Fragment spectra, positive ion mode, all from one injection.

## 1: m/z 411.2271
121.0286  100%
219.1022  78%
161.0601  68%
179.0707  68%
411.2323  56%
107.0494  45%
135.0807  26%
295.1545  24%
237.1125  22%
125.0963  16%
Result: By mass alone: 107.0494 C7H7O+. Observed at 267 s.

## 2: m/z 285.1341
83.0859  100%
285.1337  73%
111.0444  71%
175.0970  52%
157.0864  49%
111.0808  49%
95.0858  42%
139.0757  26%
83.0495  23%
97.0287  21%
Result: Ion formula probably C14H21O6+. Observed at 183 s.
Assigned peaks: 83.0495 = C5H7O+; 83.0859 = C6H11+; 95.0858 = C7H11+; 97.0287 = C5H5O2+; 111.0444 = C6H7O2+; 111.0808 = C7H11O+; 139.0757 = C8H11O2+; 157.0864 = C8H13O3+; 175.0970 = C8H15O4+; 285.1337 = C14H21O6+ (precursor)

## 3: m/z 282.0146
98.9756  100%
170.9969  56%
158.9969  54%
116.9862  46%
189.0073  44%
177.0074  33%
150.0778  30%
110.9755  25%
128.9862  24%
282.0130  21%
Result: Likely calcium adduct ion: CaC6H12NO9+. Observed at 22 s.

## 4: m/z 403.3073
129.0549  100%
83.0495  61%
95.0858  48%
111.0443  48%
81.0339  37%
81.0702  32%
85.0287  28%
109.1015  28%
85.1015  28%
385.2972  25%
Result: Likely formula C22H42O6 ([M+H]+, ion C22H43O6+). Observed at 382 s.
Assigned peaks: 81.0339 = C5H5O+; 81.0702 = C6H9+; 83.0495 = C5H7O+; 85.0287 = C4H5O2+; 85.1015 = C6H13+; 95.0858 = C7H11+; 109.1015 = C8H13+; 111.0443 = C6H7O2+; 129.0549 = C6H9O3+; 385.2972 = C22H41O5+
Structure candidates, most likely first: Span 40, CCCCCCCCCCCCCCCC(=O)OCC(O)C1OCC(O)C1O as [M+H]+, p=0.28; CCCCCCCCCCCCCCCC(=O)OC(CO)C(O)C(O)C(O)CO as [M+H-H2O]+, p=0.18; CCCCCCCCCCCCCCCC(=O)OC(C(O)CO)C(O)C(O)CO as [M+H-H2O]+, p=0.18; 2,3,4,5,6-pentahydroxyhexyl hexadecanoate, CCCCCCCCCCCCCCCC(=O)OCC(O)C(O)C(O)C(O)CO as [M+H-H2O]+, p=0.10; other, p=0.26

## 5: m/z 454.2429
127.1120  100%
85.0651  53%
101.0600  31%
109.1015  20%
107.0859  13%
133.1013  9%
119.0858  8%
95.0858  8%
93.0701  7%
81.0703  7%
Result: By mass alone: 133.1013 C10H13+, 127.1120 C8H15O+, 119.0858 C9H11+, 109.1015 C8H13+, 107.0859 C8H11+, 101.0600 C5H9O2+, 95.0858 C7H11+, 93.0701 C7H9+, 85.0651 C5H9O+, 81.0703 C6H9+. Tentative formulas, best first: C23H36NO8+ (score 0.19, explains 96%). Observed at 311 s.

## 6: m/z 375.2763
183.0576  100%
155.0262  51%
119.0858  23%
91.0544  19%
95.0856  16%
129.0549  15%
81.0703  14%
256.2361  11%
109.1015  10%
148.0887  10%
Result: By mass alone: 129.0549 C6H9O3+, 119.0858 C9H11+, 109.1015 C8H13+, 95.0856 C7H11+, 91.0544 C7H7+, 81.0703 C6H9+. Observed at 345 s.

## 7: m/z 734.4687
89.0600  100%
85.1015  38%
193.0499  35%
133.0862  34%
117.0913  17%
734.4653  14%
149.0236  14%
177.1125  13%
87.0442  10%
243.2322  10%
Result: Ion formula probably C37H68NO13+. Observed at 407 s.
Assigned peaks: 85.1015 = C6H13+; 87.0442 = C4H7O2+; 89.0600 = C4H9O2+; 117.0913 = C6H13O2+; 133.0862 = C6H13O3+; 149.0236 = C8H5O3+; 177.1125 = C8H17O4+; 193.0499 = C10H9O4+; 243.2322 = C15H31O2+; 734.4653 = C37H68NO13+ (precursor)

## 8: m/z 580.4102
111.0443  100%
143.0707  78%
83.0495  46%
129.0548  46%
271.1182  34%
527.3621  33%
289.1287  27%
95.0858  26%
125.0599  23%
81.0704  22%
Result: By mass alone: 143.0707 C7H11O3+, 129.0548 C6H9O3+, 125.0599 C7H9O2+, 111.0443 C6H7O2+, 95.0858 C7H11+, 83.0495 C5H7O+, 81.0704 C6H9+. Observed at 402 s.

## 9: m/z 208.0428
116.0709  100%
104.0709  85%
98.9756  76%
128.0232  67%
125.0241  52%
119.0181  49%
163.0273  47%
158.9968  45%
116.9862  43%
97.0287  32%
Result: By mass alone: 97.0287 C5H5O2+. Observed at 21 s.

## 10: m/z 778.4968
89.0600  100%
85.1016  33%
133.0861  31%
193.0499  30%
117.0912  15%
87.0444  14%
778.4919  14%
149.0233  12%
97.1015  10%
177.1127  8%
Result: Ion formula probably C39H72NO14+. Observed at 406 s.
Assigned peaks: 85.1016 = C6H13+; 87.0444 = C4H7O2+; 89.0600 = C4H9O2+; 97.1015 = C7H13+; 117.0912 = C6H13O2+; 133.0861 = C6H13O3+; 149.0233 = C8H5O3+; 177.1127 = C8H17O4+; 193.0499 = C10H9O4+; 778.4919 = C39H72NO14+ (precursor)

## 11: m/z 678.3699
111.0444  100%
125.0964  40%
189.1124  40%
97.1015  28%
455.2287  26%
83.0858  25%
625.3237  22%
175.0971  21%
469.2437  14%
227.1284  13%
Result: Ion formula probably C32H56NO14+. Observed at 290 s.
Assigned peaks: 83.0858 = C6H11+; 97.1015 = C7H13+; 111.0444 = C6H7O2+; 175.0971 = C8H15O4+; 189.1124 = C9H17O4+; 227.1284 = C12H19O4+; 455.2287 = C23H35O9+; 469.2437 = C24H37O9+; 625.3237 = C32H49O12+

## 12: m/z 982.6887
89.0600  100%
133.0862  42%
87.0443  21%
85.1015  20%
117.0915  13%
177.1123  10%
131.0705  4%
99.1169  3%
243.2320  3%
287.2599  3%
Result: Likely formula C47H96O19 ([M+NH4]+, ion C47H100NO19+). Observed at 367 s.
Assigned peaks: 85.1015 = C6H13+; 87.0443 = C4H7O2+; 89.0600 = C4H9O2+; 117.0915 = C6H13O2+; 131.0705 = C6H11O3+; 133.0862 = C6H13O3+; 177.1123 = C8H17O4+
Structure candidates for C47H96O19 [M+NH4]+, most likely first: CCCCCCCCCCCOCCOCCOCCOCCOCCOCCOCCOCCOCCOCCOCCOCCOCCOCCOCCOCCOCCOCCO, p=0.44; other, p=0.56

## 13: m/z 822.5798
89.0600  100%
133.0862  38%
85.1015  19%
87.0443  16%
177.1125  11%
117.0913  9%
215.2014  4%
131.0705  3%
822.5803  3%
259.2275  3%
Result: [M+NH4]+ of C39H80O16; a weak lead is CCCCCCCCCOCCOCCOCCOCCOCCOCCOCCOCCOCCOCCOCCOCCOCCOCCOCCO or something close to it. Class: Organooxygen compounds. Observed at 332 s.
Assigned peaks: 85.1015 = C6H13+; 87.0443 = C4H7O2+; 89.0600 = C4H9O2+; 117.0913 = C6H13O2+; 133.0862 = C6H13O3+; 177.1125 = C8H17O4+; 215.2014 = C13H27O2+; 822.5803 = C39H84NO16+ (precursor)
Structure candidates for C39H80O16 [M+NH4]+, most likely first: CCCCCCCCCOCCOCCOCCOCCOCCOCCOCCOCCOCCOCCOCCOCCOCCOCCOCCO, p=0.34; CCCCCCC(C)COCCOCCOCCOCCOCCOCCOCCOCCOCCOCCOCCOCCOCCOCCOCCO (in silico), p=0.03; other, p=0.63

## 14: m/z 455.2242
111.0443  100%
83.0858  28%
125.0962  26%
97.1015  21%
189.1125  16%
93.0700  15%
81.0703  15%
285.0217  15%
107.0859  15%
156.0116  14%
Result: By mass alone: 111.0443 C6H7O2+, 107.0859 C8H11+, 97.1015 C7H13+, 93.0700 C7H9+, 83.0858 C6H11+, 81.0703 C6H9+. Tentative formulas, best first: C18H35N2O11+ (score 0.37, explains 92%). Observed at 276 s.

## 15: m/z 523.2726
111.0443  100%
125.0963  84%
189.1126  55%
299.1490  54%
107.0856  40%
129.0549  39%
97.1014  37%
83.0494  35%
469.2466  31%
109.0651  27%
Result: By mass alone: 129.0549 C6H9O3+, 111.0443 C6H7O2+, 109.0651 C7H9O+, 107.0856 C8H11+, 97.1014 C7H13+, 83.0494 C5H7O+. Tentative formulas, best first: C31H39O7+ (score 0.13, explains 88%); C28H43O7S+ (score 0.11, explains 88%). Observed at 230 s.

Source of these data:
Organism listed for the study: Homo sapiens
Acquired on: Q Exactive
Setting: house
Extract: ethanol
Material: surface swab
Title: Homechem LCMS data
MassIVE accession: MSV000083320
